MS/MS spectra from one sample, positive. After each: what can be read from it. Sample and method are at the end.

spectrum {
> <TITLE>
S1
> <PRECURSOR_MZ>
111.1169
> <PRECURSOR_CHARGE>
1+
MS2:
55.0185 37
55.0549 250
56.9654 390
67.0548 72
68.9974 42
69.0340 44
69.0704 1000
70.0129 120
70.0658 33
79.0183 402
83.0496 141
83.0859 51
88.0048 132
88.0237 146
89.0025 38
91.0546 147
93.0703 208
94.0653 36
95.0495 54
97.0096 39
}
Composition C8H15+; not identified further. A better scan would help confirm this. RT 3.4 min.

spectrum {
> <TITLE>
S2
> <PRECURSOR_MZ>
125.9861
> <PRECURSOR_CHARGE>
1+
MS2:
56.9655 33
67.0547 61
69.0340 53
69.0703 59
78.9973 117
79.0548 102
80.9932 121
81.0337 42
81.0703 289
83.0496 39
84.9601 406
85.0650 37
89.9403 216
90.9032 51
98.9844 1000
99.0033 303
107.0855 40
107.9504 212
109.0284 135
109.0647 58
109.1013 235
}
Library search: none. No formula scored well. RT 3.3 min.

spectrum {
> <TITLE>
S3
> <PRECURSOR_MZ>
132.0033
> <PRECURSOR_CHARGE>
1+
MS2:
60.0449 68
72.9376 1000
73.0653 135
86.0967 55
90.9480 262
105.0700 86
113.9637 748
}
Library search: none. No formula scored well. RT 3.3 min.

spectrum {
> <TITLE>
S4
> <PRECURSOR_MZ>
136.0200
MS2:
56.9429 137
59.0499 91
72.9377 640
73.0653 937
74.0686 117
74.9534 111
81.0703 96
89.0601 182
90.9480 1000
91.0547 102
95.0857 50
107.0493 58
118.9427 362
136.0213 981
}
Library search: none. No formula scored well. Small ions: 59.0499 C3H7O+. RT 3.4 min.

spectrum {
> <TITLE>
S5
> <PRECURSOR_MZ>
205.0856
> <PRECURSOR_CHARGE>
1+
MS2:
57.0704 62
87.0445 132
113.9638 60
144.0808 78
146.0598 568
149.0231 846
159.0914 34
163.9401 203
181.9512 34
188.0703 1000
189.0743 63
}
Composition C12H13O3+; not identified further. A better scan would help confirm this. Much of the strong signal is not assigned to this ion. RT 3.3 min.

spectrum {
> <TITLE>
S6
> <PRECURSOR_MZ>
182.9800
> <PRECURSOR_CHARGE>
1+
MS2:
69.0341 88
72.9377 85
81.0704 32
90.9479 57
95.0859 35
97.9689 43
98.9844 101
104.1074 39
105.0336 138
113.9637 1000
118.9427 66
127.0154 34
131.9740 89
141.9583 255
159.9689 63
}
Reads as inorganic or metal-containing ion. RT 3.2 min.

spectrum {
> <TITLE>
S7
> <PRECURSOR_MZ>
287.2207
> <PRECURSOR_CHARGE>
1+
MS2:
63.0002 120
69.0705 916 = C5H9+
95.0495 96 = C6H7O+ (C10H24O3 lost)
98.9845 289
107.0494 271 = C7H7O+ (C9H24O3 lost)
111.1170 894 = C8H15+ (C8H16O4 lost)
113.9636 432
117.1362 52
119.0855 1000 = C9H11+ (C7H20O4 lost)
125.0000 228
130.9790 71
131.9743 53
132.9580 94
135.0802 224 = C9H11O+ (C7H20O3 lost)
158.9742 74
160.9762 63
162.9734 61
181.9904 117
197.9849 83
202.9637 54
224.9639 64
225.9285 53
}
[M+H]+ of C16H30O4, probably 2,2,4-Trimethyl-1,3-pentadienol diisobutyrate, CC(C)C(=O)OCC(C)(C)C(OC(=O)C(C)C)C(C)C. Likely class: Carboxylic acids and derivatives. A better scan would help confirm this. RT 3.4 min.
Candidates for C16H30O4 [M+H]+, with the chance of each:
- 2,2,4-Trimethyl-1,3-pentadienol diisobutyrate, CC(C)C(=O)OCC(C)(C)C(OC(=O)C(C)C)C(C)C 88%
- none of these 12%

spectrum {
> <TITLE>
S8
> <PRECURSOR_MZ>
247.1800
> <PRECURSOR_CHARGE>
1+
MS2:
114.0912 106 = C6H12NO+ (C9H11N lost)
119.0490 1000 = C8H7O+ (C7H16N2 lost)
120.0525 47
224.9270 60
247.1797 158 = C15H23N2O+ precursor
}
Ion formula probably C15H23N2O+. Likely class: Benzene and substituted derivatives. RT 3.3 min.

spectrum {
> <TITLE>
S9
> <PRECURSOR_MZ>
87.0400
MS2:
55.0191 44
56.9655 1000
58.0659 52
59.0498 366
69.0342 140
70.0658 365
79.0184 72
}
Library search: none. No formula scored well. RT 3.4 min.

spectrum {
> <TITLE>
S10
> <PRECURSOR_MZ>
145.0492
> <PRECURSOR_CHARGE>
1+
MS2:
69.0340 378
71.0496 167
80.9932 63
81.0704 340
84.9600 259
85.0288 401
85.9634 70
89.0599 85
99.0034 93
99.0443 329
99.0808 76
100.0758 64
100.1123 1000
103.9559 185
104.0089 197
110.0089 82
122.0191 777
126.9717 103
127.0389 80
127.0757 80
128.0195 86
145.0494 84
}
Composition C6H9O4+; not identified further. Much of the strong signal is not assigned to this ion. RT 3.3 min.

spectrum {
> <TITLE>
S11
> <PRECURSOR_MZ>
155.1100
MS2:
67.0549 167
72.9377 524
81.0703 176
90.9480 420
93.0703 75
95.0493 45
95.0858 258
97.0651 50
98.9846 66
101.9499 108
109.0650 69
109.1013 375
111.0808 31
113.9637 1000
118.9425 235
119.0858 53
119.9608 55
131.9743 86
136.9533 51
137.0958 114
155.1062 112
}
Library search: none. No formula scored well. RT 3.3 min.

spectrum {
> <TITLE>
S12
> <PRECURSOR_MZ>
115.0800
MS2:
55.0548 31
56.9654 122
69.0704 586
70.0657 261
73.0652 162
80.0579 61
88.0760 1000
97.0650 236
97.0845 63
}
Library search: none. No formula scored well. RT 3.5 min.

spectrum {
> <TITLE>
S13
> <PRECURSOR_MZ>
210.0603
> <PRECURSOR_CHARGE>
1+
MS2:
59.0499 110 = C3H7O+ (C3H5NO6 lost)
69.0341 31
81.0703 38
95.0860 46
101.0235 121 = C4H5O3+ (C2H7NO4 lost)
105.0339 189
107.0858 36
111.0080 167 = C5H3O3+ (CH9NO4 lost)
129.0182 1000 = C5H5O4+ (CH7NO3 lost)
135.1169 36
139.0024 529
147.0291 157 = C5H7O5+ (CH5NO2 lost)
149.0595 219
157.0130 270 = C6H5O5+ (2 H2O + NH3 lost)
175.0241 109 = C6H7O6+ (H2O + NH3 lost)
198.1134 34
}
[M+NH4]+ of C6H8O7, probably Citric acid, O=C(O)CC(O)(CC(=O)O)C(=O)O. Likely class: Carboxylic acids and derivatives. RT 3.3 min.
Candidates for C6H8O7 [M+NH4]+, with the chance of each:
- Citric acid, O=C(O)CC(O)(CC(=O)O)C(=O)O 83%
- none of these 17%

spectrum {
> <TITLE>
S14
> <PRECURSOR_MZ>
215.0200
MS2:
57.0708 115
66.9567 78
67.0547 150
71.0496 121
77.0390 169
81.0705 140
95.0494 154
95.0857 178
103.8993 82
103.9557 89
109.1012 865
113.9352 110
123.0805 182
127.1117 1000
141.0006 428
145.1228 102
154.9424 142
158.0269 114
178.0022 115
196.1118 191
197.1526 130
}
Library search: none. No formula scored well. Small ions: 95.0494 C6H7O+, 77.0390 C6H5+. RT 3.2 min.

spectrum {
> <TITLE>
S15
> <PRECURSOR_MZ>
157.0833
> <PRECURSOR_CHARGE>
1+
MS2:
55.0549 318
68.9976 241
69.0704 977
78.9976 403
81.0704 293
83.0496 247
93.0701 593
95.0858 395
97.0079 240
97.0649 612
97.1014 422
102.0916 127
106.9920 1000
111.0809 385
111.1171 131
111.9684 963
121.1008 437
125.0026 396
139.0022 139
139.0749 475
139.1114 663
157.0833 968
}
Ion formula probably C6H14NaO3+. This ion alone may not settle the call. Much of the strong signal is not assigned to this ion. RT 3.4 min.

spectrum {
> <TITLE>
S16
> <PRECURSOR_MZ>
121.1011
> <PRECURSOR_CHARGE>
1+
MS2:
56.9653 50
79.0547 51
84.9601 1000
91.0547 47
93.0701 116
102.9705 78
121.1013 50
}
Composition C9H13+; not identified further. This ion alone may not settle the call. Much of the strong signal is not assigned to this ion. RT 3.4 min.

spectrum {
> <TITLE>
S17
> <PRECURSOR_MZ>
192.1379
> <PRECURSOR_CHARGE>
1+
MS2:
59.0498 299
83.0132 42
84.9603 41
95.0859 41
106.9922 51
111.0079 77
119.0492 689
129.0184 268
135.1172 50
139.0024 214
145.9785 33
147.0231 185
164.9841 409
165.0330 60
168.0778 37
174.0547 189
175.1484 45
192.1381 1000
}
Ion formula probably C12H18NO+. RT 3.4 min.

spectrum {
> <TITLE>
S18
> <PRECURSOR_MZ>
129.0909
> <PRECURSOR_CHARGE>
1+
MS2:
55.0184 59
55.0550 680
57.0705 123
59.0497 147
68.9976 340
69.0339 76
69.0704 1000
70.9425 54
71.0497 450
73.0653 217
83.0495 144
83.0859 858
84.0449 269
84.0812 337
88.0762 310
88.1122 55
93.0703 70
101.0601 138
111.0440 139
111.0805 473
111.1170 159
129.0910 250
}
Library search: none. No formula scored well. Mass differences fit H2O to 111.0805, CH2O2 to 83.0859, C2H6O to 83.0495, C2H4O2 to 69.0704. Small ions: 111.0805 C7H11O+, 101.0601 C5H9O2+, 88.0762 C4H10NO+, 84.0812 C5H10N+, 84.0449 C4H6NO+, 83.0859 C6H11+, 83.0495 C5H7O+, 73.0653 C4H9O+, 71.0497 C4H7O+, 69.0704 C5H9+, 69.0339 C4H5O+, 59.0497 C3H7O+, 57.0705 C4H9+, 55.0550 C4H7+, 55.0184 C3H3O+. Often a marker: 84.0812 (lysine or pipecolate immonium), 84.0449 (glutamate or glutamine fragment); isomers are possible. RT 3.3 min.

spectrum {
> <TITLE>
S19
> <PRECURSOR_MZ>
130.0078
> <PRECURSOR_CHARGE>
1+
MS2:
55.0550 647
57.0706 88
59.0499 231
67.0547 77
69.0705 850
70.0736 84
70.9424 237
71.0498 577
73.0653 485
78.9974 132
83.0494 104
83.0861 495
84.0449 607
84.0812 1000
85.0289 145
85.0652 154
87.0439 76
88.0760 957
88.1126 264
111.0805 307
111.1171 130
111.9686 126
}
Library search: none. No formula scored well. Small ions: 85.0289 C4H5O2+. RT 3.4 min.

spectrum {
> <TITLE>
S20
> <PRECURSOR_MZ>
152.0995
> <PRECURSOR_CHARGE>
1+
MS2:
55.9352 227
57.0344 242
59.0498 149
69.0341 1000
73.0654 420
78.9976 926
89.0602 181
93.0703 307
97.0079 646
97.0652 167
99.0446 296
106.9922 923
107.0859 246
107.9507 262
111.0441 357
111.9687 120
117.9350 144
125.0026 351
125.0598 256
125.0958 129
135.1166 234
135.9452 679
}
Ion formula probably C6H15O4+. The selected precursor is its M+1 isotope peak. RT 3.3 min.

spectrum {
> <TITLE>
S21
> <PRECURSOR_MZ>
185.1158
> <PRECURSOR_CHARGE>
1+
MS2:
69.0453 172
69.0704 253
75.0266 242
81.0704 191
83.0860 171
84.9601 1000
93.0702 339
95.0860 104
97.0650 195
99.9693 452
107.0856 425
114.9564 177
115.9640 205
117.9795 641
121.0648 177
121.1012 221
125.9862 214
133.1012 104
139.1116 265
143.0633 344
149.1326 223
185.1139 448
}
Composition C10H17O3+; not identified further. A better scan would help confirm this. Much of the strong signal is not assigned to this ion. RT 3.4 min.

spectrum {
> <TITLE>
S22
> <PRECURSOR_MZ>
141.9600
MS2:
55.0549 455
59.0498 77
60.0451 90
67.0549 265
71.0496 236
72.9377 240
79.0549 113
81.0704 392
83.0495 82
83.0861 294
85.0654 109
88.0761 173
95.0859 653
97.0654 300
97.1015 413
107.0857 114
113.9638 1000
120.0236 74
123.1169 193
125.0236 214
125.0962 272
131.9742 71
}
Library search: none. No formula scored well. RT 3.4 min.

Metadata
Listed for the study as a whole: Bacteria, Fungi
MS platform: Q Exactive Plus
Study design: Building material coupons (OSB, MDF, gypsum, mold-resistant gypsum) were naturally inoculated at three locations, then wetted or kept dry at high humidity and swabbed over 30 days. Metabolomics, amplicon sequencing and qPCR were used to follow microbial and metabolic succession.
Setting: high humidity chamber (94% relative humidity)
Material: building material coupon swab
Project: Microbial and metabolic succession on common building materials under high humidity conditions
Keywords: metabolomics, built environment
Accession: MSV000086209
